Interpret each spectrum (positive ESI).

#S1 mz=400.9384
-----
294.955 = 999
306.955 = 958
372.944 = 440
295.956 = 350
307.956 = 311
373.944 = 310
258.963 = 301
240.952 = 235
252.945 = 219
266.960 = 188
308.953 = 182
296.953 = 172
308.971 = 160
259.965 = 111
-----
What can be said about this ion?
Likely inorganic or metal-containing ion. Estimated probability 0.65. Elutes at 0.2 min.

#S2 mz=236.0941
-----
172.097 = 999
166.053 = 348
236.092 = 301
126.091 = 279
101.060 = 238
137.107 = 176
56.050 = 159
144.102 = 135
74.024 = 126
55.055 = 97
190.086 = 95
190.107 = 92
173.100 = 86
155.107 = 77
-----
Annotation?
Likely formula C12H13NO4 ([M+H]+, ion C12H14NO4+). Elutes at 0.6 min.

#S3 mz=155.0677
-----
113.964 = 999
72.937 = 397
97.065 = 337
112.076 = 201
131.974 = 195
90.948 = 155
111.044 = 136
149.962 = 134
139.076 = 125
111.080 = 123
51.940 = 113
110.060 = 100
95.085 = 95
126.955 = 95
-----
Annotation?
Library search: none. No confident formula. Low-mass fragments fit 111.044 C6H7O2+, 110.060 C6H8NO+. Elutes at 0.8 min.

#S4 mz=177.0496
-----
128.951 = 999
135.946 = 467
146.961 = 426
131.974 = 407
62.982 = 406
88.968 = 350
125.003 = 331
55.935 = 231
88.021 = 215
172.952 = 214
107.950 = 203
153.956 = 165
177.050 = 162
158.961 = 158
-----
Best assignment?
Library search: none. No confident formula. Elutes at 0.8 min.

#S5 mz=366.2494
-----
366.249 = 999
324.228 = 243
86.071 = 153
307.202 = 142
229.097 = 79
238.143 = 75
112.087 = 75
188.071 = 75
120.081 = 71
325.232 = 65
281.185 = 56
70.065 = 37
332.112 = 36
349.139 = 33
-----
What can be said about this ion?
Likely formula C18H31N5O3 ([M+H]+, ion C18H32N5O3+). This scan alone may not settle the call. Estimated probability 0.80. Elutes at 0.9 min.
Candidates for C18H31N5O3 [M+H]+, with the chance of each: N=C(N)N1CCN(CCCCN2C(=O)CC3(CCCC3)C(O)C2=O)CC1 (in silico) 0.15; something else 0.85
Peaks: 366.249 C18H32N5O3+ precursor; 324.228 C17H30N3O3+ (CH2N2 lost); 307.202 C17H27N2O3+ (CH5N3 lost); 281.185 C15H25N2O3+ (C3H7N3 lost); 238.143 C13H20NO3+; 188.071 C11H10NO2+; 120.081 C8H10N+; 112.087 C5H10N3+; 86.071 C3H8N3+; 70.065 C4H8N+

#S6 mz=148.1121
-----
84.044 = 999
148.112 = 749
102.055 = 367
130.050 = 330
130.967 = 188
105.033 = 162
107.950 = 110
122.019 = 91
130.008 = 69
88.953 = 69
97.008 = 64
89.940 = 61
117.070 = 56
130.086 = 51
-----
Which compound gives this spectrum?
Tentative composition C10H14N+. May be an in-source fragment. Much of the strong signal is not assigned to this ion. Elutes at 0.9 min.

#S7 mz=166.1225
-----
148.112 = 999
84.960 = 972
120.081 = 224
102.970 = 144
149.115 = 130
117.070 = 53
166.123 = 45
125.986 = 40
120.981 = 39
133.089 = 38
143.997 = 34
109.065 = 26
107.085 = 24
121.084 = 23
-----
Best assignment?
The ion is C10H16NO+. Much of the strong signal is not assigned to this ion. Elutes at 0.9 min.

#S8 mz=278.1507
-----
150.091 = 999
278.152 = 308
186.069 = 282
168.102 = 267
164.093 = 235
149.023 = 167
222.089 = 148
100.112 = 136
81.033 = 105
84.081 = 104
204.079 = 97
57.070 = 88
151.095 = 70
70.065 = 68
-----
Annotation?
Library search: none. No confident formula. Losses from the precursor: C4H8 to 222.089. Low-mass fragments fit 150.091 C9H12NO+, 100.112 C6H14N+, 84.081 C5H10N+, 81.033 C5H5O+, 70.065 C4H8N+, 57.070 C4H9+. Elutes at 1.1 min.

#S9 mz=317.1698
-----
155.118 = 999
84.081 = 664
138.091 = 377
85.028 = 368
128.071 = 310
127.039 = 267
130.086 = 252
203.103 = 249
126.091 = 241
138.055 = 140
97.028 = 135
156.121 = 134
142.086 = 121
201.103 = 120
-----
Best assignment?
Likely formula C14H24N2O6 ([M+H]+, ion C14H25N2O6+). Estimated probability 0.77. Elutes at 1.2 min.
Peaks: 203.103 C8H15N2O4+; 201.103 C12H13N2O+; 155.118 C8H15N2O+; 142.086 C7H12NO2+; 138.091 C8H12NO+; 138.055 C7H8NO2+; 130.086 C6H12NO2+; 128.071 C6H10NO2+; 127.039 C6H7O3+; 126.091 C7H12NO+; 97.028 C5H5O2+; 85.028 C4H5O2+; 84.081 C5H10N+

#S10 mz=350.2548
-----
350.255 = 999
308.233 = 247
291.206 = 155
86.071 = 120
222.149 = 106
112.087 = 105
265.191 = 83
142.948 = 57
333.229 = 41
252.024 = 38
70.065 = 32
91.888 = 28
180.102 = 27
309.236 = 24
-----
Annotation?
Likely formula C18H31N5O2 ([M+H]+, ion C18H32N5O2+). Estimated probability 0.90. Elutes at 2.0 min.
Candidates for C18H31N5O2 [M+H]+, with the chance of each: N=C(N)N1CCN(CCCCN2C(=O)CC3(CCCC3)CC2=O)CC1 (in silico) 0.19; something else 0.81
Peaks: 350.255 C18H32N5O2+ precursor; 333.229 C18H29N4O2+ (NH3 lost); 308.233 C17H30N3O2+ (CH2N2 lost); 291.206 C17H27N2O2+ (CH5N3 lost); 265.191 C15H25N2O2+ (C3H7N3 lost); 222.149 C13H20NO2+; 180.102 C10H14NO2+; 112.087 C5H10N3+; 86.071 C3H8N3+; 70.065 C4H8N+

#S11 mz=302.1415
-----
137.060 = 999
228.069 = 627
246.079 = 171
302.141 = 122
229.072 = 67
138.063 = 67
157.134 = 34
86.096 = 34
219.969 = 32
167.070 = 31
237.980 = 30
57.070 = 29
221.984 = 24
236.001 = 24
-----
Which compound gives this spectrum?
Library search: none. Tentative formulas, best first: C14H24NO4S+, score 0.70. Top candidate: [M+H]+ of C14H23NO4S. Under C14H24NO4S+: fragment formulas: 246.079 C10H16NO4S+, 228.069 C10H14NO3S+, 137.060 C8H9O2+. Losses from the precursor: C4H8 to 246.079. Elutes at 2.0 min.

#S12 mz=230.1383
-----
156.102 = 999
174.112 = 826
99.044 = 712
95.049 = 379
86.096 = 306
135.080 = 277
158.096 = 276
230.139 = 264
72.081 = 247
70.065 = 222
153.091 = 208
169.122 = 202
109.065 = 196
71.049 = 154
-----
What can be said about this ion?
Likely formula C11H19NO4 ([M+H]+, ion C11H20NO4+). Estimated probability 0.72. Elutes at 2.2 min.
Peaks: 230.139 C11H20NO4+ precursor; 174.112 C8H16NO3+ (C3H4O lost); 169.122 C10H17O2+ (CH3NO2 lost); 158.096 C11H12N+ (H8O4 lost); 156.102 C8H14NO2+ (C3H6O2 lost); 153.091 C9H13O2+ (C2H7NO2 lost); 135.080 C9H11O+ (C2H9NO3 lost); 109.065 C7H9O+; 99.044 C5H7O2+; 95.049 C6H7O+; 86.096 C5H12N+; 72.081 C4H10N+; 71.049 C4H7O+; 70.065 C4H8N+

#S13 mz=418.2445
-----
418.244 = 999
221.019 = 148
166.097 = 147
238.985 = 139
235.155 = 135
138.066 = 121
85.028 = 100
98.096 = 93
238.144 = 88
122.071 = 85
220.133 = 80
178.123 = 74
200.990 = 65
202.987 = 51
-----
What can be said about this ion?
Likely formula C21H31N5O4 ([M+H]+, ion C21H32N5O4+). Estimated probability 0.83. Elutes at 2.4 min.
Candidates for C21H31N5O4 [M+H]+, with the chance of each: O=C1CC2(CCCC2)C(O)C(=O)N1CCCCN1CCN(c2ncc(O)cn2)CC1 0.33; something else 0.67
Peaks: 418.244 C21H32N5O4+ precursor; 238.144 C13H20NO3+; 235.155 C12H19N4O+; 220.133 C13H18NO2+; 178.123 C11H16NO+; 166.097 C8H12N3O+; 138.066 C6H8N3O+; 122.071 C6H8N3+; 98.096 C6H12N+; 85.028 C4H5O2+

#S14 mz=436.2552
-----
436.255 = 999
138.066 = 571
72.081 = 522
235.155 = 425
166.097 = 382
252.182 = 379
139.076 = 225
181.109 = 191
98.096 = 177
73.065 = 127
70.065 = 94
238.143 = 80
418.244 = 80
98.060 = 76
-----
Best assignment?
Tentative composition C21H34N5O5+. This ion alone may not settle the call. Estimated probability 0.87. Elutes at 2.6 min.
Peaks: 436.255 C21H34N5O5+ precursor; 418.244 C21H32N5O4+ (H2O lost); 252.182 C12H22N5O+; 238.143 C13H20NO3+; 235.155 C12H19N4O+; 181.109 C8H13N4O+; 166.097 C8H12N3O+; 139.076 C8H11O2+; 138.066 C6H8N3O+; 98.096 C6H12N+; 98.060 C5H8NO+; 73.065 C4H9O+; 72.081 C4H10N+; 70.065 C4H8N+

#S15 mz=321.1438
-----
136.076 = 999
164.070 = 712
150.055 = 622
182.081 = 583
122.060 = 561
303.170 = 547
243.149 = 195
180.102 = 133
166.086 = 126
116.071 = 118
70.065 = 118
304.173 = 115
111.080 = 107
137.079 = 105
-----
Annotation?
Tentative composition C16H21N2O5+. This spectrum alone may not be enough to confirm it. Estimated probability 0.65. Elutes at 2.6 min.
Peaks: 243.149 C15H19N2O+ (CH2O4 lost); 182.081 C9H12NO3+; 180.102 C10H14NO2+; 166.086 C9H12NO2+; 164.070 C9H10NO2+; 150.055 C8H8NO2+; 136.076 C8H10NO+; 122.060 C7H8NO+; 116.071 C5H10NO2+; 111.080 C7H11O+; 70.065 C4H8N+

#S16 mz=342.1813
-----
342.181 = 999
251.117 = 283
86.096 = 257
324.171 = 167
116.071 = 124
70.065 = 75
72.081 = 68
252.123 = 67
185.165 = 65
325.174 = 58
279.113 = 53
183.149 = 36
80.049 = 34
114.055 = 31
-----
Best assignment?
Tentative composition C19H24N3O3+. This ion alone may not settle the call. Estimated probability 0.68. Elutes at 2.7 min.
Peaks: 342.181 C19H24N3O3+ precursor; 324.171 C19H22N3O2+ (H2O lost); 279.113 C17H15N2O2+ (C2H9NO lost); 251.117 C16H15N2O+ (C3H9NO2 lost); 183.149 C10H19N2O+; 116.071 C5H10NO2+; 114.055 C5H8NO2+; 86.096 C5H12N+; 80.049 C5H6N+; 72.081 C4H10N+; 70.065 C4H8N+

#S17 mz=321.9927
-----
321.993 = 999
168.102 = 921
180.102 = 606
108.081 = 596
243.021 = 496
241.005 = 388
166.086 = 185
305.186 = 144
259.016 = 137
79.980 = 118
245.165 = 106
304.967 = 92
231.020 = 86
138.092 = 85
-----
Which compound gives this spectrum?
Likely formula C14H8ClNO4S ([M+H]+, ion C14H9ClNO4S+). Much of the strong signal is not assigned to this ion. Elutes at 3.0 min.

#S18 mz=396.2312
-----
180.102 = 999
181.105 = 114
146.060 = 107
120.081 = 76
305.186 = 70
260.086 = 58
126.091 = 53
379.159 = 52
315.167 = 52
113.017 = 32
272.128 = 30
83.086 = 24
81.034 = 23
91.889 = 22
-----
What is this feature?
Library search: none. Tentative formulas, best first: C20H34N3O3S+, score 0.36. Low-mass fragments fit 126.091 C7H12NO+, 120.081 C8H10N+. Elutes at 3.2 min.

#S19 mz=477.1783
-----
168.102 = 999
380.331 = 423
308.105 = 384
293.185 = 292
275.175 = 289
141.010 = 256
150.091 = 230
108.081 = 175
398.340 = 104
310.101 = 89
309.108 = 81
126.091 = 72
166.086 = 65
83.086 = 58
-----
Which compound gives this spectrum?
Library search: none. No confident formula. Low-mass fragments fit 166.086 C9H12NO2+, 150.091 C9H12NO+, 126.091 C7H12NO+, 108.081 C7H10N+, 83.086 C6H11+. Elutes at 3.7 min.

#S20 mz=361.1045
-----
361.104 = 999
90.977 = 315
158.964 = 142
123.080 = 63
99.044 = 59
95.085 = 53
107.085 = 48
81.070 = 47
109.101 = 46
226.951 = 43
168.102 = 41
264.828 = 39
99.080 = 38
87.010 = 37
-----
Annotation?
The ion is C20H18NaO5+. This ion alone may not settle the call. Elutes at 3.8 min.

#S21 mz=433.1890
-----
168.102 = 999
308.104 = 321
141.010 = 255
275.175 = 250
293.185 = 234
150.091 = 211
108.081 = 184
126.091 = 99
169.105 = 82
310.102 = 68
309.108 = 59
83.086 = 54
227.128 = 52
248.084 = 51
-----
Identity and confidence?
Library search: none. Tentative formulas, best first: C22H30N2O5P+, score 0.09. Low-mass fragments fit 168.102 C9H14NO2+, 150.091 C9H12NO+, 126.091 C7H12NO+, 108.081 C7H10N+, 83.086 C6H11+. Elutes at 4.1 min.

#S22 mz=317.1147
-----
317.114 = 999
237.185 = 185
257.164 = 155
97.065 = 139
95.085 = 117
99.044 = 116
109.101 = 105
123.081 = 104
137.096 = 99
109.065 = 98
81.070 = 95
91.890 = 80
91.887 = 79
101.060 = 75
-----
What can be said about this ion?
Tentative composition C16H22KO4+. This ion alone may not settle the call. Estimated probability 0.63. Elutes at 4.1 min.
Peaks: 317.114 C16H22KO4+ precursor; 137.096 C9H13O+; 123.081 C8H11O+; 109.101 C8H13+; 109.065 C7H9O+; 101.060 C5H9O2+; 99.044 C5H7O2+; 97.065 C6H9O+; 95.085 C7H11+; 81.070 C6H9+

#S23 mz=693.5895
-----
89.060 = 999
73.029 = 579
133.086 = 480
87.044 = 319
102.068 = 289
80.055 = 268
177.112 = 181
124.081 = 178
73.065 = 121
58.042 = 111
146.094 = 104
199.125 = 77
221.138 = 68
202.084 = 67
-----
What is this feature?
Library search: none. No confident formula. Low-mass fragments fit 133.086 C6H13O3+, 89.060 C4H9O2+, 87.044 C4H7O2+, 73.065 C4H9O+, 73.029 C3H5O2+. Often a marker: 133.086 (polyethylene glycol unit), 89.060 (polyethylene glycol unit); isomers are possible. Elutes at 4.2 min.

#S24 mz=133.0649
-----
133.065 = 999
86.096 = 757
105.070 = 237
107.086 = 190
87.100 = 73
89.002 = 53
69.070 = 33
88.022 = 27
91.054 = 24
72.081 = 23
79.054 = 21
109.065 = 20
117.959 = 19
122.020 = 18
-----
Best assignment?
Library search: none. No confident formula. Losses from the precursor: CO to 105.070. Low-mass fragments fit 105.070 C8H9+, 86.096 C5H12N+. Often a marker: 86.096 (leucine or isoleucine immonium); isomers are possible. Elutes at 4.2 min.

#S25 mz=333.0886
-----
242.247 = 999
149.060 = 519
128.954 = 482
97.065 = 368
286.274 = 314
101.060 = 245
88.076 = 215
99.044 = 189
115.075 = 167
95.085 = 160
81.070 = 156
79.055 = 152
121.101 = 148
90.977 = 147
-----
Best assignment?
Tentative composition C19H18KO3+. This ion alone may not settle the call. Estimated probability 0.65. Elutes at 4.2 min.
Peaks: 149.060 C9H9O2+; 121.101 C9H13+; 115.075 C6H11O2+; 101.060 C5H9O2+; 99.044 C5H7O2+; 97.065 C6H9O+; 95.085 C7H11+; 81.070 C6H9+; 79.055 C6H7+

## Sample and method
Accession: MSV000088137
